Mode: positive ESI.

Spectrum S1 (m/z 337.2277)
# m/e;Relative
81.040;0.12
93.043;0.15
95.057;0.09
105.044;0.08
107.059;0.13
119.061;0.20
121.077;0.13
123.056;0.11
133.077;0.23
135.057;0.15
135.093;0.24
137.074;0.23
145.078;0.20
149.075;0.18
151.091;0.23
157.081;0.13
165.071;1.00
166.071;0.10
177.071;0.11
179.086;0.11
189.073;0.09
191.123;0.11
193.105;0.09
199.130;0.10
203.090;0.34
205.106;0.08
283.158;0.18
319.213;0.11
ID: Tentative composition C22H29N2O+. This scan alone may not settle the call. Much of the strong signal is not assigned to this ion. Eluted at 3.6 min.

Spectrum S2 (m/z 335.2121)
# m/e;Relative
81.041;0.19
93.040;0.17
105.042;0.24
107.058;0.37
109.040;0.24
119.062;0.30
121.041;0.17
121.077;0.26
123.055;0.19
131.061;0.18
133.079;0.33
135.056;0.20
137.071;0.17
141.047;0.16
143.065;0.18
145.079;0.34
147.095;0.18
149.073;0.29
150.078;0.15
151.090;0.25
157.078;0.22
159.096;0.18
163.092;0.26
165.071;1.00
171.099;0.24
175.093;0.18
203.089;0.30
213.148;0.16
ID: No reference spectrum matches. No confident formula. By mass alone: 137.071 C7H9N2O+, 123.055 C6H7N2O+, 109.040 C5H5N2O+. Eluted at 3.6 min.

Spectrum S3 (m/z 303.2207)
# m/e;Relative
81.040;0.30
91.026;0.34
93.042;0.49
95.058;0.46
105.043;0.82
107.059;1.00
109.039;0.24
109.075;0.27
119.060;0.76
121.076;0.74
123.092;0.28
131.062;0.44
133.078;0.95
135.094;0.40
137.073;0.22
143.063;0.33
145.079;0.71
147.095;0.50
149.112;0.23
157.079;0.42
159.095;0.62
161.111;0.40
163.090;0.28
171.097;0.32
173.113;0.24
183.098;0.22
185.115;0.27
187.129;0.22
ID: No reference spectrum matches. No confident formula. Eluted at 3.7 min.

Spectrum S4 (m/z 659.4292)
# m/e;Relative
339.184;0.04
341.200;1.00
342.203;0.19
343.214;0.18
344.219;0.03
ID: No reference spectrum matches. Tentative formulas, best first: C37H59N2O8+ (100% of fragment height). Eluted at 3.7 min.

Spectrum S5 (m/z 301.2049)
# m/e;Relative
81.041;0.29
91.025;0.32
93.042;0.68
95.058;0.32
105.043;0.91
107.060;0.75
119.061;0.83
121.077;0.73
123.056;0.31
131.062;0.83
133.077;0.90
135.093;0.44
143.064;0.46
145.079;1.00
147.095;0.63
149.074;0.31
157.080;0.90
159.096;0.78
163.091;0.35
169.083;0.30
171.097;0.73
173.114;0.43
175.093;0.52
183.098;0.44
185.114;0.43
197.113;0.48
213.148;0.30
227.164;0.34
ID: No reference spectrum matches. No confident formula. Eluted at 3.8 min.

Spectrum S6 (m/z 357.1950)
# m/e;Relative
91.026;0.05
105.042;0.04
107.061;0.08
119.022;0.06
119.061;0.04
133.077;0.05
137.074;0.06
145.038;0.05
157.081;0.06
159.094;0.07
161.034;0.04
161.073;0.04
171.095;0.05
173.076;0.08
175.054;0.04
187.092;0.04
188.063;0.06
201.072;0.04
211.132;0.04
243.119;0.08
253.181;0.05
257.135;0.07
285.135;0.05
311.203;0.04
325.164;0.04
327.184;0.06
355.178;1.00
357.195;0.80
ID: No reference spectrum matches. Tentative formulas, best first: C17H30N2O4P+ (52% of fragment height). By mass alone: 107.061 C6H7N2+. Eluted at 3.9 min.

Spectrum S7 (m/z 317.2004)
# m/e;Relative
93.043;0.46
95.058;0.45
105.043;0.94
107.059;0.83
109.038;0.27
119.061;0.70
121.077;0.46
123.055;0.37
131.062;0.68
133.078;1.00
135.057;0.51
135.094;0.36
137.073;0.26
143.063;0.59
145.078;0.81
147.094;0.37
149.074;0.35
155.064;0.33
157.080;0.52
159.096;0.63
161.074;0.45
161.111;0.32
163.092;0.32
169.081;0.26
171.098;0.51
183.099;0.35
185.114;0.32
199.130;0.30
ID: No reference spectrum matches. No confident formula. Eluted at 3.9 min.

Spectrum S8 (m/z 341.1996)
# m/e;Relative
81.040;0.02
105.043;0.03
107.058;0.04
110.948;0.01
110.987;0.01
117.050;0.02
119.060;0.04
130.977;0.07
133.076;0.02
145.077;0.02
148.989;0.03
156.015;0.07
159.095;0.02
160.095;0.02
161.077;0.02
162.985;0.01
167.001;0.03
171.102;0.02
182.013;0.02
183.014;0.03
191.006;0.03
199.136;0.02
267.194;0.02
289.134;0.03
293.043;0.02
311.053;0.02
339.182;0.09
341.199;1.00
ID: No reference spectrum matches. No confident formula. By mass alone: 133.076 C8H9N2+, 119.060 C7H7N2+. Eluted at 3.9 min.

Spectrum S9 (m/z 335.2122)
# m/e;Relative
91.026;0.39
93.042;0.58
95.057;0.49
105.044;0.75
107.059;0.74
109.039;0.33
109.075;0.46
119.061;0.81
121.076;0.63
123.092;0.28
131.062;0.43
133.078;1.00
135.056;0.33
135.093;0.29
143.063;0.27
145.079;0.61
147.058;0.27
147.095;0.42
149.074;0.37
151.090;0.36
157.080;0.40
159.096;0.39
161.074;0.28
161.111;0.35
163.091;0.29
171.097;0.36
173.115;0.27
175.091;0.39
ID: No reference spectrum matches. No confident formula. By mass alone: 123.092 C7H11N2+, 121.076 C7H9N2+, 119.061 C7H7N2+, 109.039 C5H5N2O+. Eluted at 4.0 min.

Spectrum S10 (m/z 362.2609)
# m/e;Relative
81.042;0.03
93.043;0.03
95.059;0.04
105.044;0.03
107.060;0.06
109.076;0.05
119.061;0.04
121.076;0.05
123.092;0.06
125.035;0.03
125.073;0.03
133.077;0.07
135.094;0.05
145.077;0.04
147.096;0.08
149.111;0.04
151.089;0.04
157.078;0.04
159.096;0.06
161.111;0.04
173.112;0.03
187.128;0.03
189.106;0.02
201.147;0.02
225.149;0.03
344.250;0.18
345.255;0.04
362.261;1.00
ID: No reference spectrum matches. No confident formula. Losses from the precursor: H2O to 344.250. By mass alone: 125.035 C5H5N2O2+, 123.092 C7H11N2+, 121.076 C7H9N2+, 119.061 C7H7N2+, 109.076 C6H9N2+, 107.060 C6H7N2+. Eluted at 4.0 min.

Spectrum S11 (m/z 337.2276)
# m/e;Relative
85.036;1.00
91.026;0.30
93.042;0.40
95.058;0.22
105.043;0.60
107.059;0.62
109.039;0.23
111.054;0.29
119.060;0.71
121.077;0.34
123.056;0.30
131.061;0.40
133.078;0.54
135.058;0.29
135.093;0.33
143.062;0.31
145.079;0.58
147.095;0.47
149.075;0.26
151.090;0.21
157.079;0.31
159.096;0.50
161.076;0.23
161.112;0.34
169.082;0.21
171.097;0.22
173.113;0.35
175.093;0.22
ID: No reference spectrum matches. No confident formula. By mass alone: 119.060 C7H7N2+. Eluted at 4.2 min.

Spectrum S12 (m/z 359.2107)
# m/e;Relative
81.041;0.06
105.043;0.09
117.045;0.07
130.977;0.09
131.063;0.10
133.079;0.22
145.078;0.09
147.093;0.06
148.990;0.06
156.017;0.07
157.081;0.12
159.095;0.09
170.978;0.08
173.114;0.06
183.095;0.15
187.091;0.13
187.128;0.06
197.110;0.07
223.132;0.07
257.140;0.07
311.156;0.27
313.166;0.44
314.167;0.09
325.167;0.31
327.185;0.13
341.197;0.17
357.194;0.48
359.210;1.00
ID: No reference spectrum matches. No confident formula. Losses from the precursor: CH4O to 327.185. By mass alone: 117.045 C7H5N2+. Eluted at 4.2 min.

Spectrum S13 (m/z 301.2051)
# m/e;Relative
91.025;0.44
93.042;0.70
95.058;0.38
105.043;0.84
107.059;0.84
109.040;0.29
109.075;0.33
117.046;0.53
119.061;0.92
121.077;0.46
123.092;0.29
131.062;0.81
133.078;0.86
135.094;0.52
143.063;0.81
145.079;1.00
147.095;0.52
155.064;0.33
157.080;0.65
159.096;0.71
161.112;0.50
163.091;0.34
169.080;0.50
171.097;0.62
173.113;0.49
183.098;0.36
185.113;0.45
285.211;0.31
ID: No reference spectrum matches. No confident formula. By mass alone: 123.092 C7H11N2+. Eluted at 4.2 min.

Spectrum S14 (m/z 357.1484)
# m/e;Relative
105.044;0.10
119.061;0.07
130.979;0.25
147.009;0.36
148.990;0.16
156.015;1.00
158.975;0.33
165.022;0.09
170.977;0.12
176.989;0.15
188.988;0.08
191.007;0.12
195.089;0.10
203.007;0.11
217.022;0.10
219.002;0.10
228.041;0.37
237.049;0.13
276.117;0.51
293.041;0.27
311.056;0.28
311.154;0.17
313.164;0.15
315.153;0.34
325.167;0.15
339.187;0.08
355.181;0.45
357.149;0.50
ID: Probably not a sample metabolite as such: iron adduct ion, FeC15H29N2O4+. (p = 0.66). Eluted at 4.2 min.

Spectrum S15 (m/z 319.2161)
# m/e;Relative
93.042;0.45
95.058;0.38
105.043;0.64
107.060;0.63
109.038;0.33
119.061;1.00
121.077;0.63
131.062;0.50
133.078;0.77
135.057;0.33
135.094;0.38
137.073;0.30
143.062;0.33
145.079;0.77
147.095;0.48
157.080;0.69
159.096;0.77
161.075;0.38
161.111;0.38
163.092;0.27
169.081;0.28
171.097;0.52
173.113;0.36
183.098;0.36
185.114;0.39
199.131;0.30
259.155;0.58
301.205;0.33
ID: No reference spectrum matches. No confident formula. Losses from the precursor: H2O to 301.205. By mass alone: 119.061 C7H7N2+, 107.060 C6H7N2+. Eluted at 4.3 min.

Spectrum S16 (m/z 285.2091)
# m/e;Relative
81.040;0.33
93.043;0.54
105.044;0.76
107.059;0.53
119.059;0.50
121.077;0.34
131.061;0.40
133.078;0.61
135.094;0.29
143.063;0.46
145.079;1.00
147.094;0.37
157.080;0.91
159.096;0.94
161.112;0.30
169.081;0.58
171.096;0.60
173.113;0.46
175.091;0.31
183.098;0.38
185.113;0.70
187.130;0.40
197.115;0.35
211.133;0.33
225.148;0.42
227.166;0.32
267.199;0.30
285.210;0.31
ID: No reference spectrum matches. No confident formula. Losses from the precursor: H2O to 267.199. By mass alone: 131.061 C8H7N2+, 121.077 C7H9N2+. Eluted at 4.3 min.

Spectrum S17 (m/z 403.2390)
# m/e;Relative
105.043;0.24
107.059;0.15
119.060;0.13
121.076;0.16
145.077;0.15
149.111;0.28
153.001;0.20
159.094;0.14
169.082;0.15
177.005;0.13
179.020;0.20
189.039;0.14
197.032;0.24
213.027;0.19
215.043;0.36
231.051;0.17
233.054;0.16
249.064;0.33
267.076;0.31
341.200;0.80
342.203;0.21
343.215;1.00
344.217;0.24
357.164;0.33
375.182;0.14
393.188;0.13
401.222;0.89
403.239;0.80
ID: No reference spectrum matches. No confident formula. By mass alone: 145.077 C9H9N2+, 121.076 C7H9N2+, 119.060 C7H7N2+. Eluted at 4.3 min.

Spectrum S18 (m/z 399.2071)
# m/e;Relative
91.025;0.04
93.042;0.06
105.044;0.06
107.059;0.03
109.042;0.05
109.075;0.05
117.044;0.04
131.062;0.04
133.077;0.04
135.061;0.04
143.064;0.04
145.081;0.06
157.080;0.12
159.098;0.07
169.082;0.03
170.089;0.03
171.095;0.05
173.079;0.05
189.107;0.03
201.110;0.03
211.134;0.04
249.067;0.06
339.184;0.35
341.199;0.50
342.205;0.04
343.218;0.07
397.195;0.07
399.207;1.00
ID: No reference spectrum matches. No confident formula. Losses from the precursor: C2H4O2 to 339.184. By mass alone: 117.044 C7H5N2+, 109.075 C6H9N2+. Eluted at 4.3 min.

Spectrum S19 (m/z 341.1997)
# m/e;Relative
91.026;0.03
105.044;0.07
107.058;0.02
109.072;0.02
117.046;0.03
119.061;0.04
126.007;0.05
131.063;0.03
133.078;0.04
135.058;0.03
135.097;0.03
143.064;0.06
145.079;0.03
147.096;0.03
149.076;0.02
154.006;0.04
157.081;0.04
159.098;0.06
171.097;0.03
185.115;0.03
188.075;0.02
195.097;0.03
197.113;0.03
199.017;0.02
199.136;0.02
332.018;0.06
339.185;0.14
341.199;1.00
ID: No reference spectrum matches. No confident formula. By mass alone: 119.061 C7H7N2+. Eluted at 4.3 min.

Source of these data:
Organism: Sarcophyton glaucum
MS platform: maXis
Latitude and longitude as deposited: 7.70 N, 134.56 E
Genotype: clade F
Method: C18 reverse phase, ESI positive, maXis
Material: soft coral tissue, dried
Extract: dichloromethane-methanol (1:1)
Study: Sarcophyton coral samples from Palau
Keywords: coral
MassIVE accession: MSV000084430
